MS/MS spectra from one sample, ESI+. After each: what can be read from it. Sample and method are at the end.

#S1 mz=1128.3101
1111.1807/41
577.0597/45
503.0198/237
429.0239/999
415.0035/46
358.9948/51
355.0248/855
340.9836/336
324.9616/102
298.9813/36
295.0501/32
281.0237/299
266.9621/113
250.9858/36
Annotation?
Reads as siloxane background ion. A better scan would help confirm this. Confidence 0.93. Retention time: 1513 s.

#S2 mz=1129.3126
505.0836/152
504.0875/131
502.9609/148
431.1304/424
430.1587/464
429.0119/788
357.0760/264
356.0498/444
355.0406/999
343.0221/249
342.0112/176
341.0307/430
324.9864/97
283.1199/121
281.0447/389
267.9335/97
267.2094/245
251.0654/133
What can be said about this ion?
Reads as siloxane background ion. A better scan would help confirm this. Confidence 0.93. Retention time: 1523 s.

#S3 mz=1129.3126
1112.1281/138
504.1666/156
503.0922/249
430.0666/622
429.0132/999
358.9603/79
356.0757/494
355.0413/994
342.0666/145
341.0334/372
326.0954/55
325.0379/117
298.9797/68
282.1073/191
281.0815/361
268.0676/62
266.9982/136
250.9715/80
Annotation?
Reads as siloxane background ion. A better scan would help confirm this. Confidence 0.93. Retention time: 1524 s.

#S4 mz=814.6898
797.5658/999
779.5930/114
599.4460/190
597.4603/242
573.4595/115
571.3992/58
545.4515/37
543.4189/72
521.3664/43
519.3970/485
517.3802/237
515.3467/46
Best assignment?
Best ion formula, uncertain: C51H92NO6+. Some main peaks are unassigned, so the spectrum may be mixed. Retention time: 1532 s.

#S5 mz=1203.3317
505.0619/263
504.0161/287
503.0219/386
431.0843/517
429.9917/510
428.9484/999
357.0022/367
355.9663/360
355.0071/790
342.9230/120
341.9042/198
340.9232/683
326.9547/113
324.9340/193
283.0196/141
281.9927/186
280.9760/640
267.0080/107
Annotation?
Reads as siloxane background ion. A better scan would help confirm this. Confidence 0.93. Retention time: 1533 s.

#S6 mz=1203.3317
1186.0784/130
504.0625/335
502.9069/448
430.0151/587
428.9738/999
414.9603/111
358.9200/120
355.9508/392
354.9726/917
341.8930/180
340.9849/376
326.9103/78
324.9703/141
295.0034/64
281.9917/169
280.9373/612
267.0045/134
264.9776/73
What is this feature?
Reads as siloxane background ion. A better scan would help confirm this. Confidence 0.93. Retention time: 1534 s.

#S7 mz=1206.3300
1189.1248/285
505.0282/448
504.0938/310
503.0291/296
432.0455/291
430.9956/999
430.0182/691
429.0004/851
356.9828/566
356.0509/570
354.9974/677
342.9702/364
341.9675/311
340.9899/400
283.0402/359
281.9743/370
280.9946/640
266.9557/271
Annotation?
Reads as siloxane background ion. A better scan would help confirm this. Confidence 0.93. Retention time: 1534 s.

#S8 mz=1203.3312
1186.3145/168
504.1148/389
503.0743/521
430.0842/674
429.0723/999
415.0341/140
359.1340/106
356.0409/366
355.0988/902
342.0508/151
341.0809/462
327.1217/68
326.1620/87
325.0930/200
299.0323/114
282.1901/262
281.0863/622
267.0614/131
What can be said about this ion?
Reads as siloxane background ion. A better scan would help confirm this. Confidence 0.93. Retention time: 1542 s.

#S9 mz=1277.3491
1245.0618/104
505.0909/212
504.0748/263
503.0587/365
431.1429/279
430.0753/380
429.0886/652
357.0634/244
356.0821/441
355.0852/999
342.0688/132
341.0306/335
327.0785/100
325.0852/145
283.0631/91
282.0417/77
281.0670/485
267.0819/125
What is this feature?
Reads as siloxane background ion. A better scan would help confirm this. Confidence 0.93. Retention time: 1553 s.

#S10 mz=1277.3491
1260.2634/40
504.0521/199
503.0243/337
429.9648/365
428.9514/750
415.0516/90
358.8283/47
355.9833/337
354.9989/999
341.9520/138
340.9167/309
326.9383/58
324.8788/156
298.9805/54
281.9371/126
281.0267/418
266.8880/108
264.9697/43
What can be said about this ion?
Reads as siloxane background ion. A better scan would help confirm this. Confidence 0.93. Retention time: 1553 s.

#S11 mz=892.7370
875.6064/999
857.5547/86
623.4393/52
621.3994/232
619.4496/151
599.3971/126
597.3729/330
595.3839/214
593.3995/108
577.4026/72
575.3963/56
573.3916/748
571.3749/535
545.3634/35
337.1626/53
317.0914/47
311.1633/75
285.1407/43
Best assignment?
Best ion formula, uncertain: C57H98NO6+. Some main peaks are unassigned, so the spectrum may be mixed. Retention time: 1559 s.

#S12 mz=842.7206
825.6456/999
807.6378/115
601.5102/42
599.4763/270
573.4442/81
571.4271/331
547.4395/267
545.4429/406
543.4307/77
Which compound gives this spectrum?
Best ion formula, uncertain: C53H96NO6+. Some main peaks are unassigned, so the spectrum may be mixed. Retention time: 1559 s.

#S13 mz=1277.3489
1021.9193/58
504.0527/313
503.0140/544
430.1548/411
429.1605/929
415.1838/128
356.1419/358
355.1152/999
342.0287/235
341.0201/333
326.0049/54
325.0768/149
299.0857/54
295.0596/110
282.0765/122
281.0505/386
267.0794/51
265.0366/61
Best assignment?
Reads as siloxane background ion. A better scan would help confirm this. Confidence 0.93. Retention time: 1562 s.

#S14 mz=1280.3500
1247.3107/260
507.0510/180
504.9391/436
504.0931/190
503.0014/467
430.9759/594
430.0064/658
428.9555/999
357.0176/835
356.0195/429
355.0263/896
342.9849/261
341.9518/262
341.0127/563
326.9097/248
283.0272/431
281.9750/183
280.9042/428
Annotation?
Reads as siloxane background ion. A better scan would help confirm this. Confidence 0.93. Retention time: 1562 s.

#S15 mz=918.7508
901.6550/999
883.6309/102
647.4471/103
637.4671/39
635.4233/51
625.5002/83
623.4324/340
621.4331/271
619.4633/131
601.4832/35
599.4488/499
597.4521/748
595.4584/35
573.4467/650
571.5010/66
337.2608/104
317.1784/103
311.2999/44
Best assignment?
Best ion formula, uncertain: C59H100NO6+. Retention time: 1568 s.

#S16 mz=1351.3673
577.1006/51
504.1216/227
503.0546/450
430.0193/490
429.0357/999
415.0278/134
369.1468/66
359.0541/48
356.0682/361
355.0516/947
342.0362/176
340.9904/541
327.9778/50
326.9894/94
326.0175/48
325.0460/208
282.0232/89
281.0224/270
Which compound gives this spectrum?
Reads as siloxane background ion. A better scan would help confirm this. Confidence 0.93. Retention time: 1570 s.

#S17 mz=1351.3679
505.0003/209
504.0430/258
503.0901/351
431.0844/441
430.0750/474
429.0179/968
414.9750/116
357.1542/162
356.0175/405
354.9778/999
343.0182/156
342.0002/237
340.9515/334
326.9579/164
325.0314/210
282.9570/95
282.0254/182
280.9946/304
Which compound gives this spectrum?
Reads as siloxane background ion. A better scan would help confirm this. Confidence 0.93. Retention time: 1578 s.

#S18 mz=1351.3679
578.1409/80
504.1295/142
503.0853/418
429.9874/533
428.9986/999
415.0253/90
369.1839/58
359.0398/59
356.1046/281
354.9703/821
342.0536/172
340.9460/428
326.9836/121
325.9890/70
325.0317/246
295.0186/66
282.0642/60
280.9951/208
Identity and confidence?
Reads as siloxane background ion. A better scan would help confirm this. Confidence 0.93. Retention time: 1579 s.

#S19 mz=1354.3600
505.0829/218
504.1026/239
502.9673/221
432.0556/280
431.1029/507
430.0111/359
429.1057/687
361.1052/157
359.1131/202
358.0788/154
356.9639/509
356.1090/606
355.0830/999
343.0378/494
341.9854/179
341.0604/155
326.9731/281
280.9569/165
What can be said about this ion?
Reads as siloxane background ion. A better scan would help confirm this. Confidence 0.93. Retention time: 1579 s.

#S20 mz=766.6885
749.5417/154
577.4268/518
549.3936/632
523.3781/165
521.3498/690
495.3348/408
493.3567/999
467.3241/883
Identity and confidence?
Composition C47H92NO6+; not identified further. A better scan would help confirm this. Some main peaks are unassigned, so the spectrum may be mixed. Retention time: 1581 s.

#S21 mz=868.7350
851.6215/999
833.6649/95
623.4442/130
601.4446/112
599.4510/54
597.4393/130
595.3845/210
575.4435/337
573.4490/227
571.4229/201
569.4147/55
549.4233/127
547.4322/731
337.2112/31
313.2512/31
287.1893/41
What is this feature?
Best ion formula, uncertain: C55H98NO6+. Some main peaks are unassigned, so the spectrum may be mixed. Retention time: 1582 s.

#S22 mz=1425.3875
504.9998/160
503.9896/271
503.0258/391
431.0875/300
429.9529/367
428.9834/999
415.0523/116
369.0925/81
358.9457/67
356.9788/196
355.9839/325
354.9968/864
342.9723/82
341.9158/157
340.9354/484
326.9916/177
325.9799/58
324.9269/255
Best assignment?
Reads as siloxane background ion. A better scan would help confirm this. Confidence 0.93. Retention time: 1585 s.

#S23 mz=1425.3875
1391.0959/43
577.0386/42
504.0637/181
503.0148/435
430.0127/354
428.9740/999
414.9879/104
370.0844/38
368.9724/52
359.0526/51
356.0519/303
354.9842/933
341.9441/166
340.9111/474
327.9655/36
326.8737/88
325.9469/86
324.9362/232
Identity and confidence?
Reads as siloxane background ion. A better scan would help confirm this. Confidence 0.93. Retention time: 1585 s.

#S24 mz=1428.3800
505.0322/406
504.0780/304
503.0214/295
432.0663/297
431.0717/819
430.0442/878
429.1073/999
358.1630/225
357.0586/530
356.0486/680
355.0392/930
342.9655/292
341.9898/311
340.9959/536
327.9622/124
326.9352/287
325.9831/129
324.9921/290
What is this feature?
Reads as siloxane background ion. A better scan would help confirm this. Confidence 0.93. Retention time: 1586 s.

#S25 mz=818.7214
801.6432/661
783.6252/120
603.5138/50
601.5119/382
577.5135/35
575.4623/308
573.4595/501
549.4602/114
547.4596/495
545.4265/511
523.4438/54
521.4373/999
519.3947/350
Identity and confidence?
Composition C51H96NO6+; not identified further. Some main peaks are unassigned, so the spectrum may be mixed. Retention time: 1591 s.

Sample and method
Acquired on: LTQ Velos ETD
Sample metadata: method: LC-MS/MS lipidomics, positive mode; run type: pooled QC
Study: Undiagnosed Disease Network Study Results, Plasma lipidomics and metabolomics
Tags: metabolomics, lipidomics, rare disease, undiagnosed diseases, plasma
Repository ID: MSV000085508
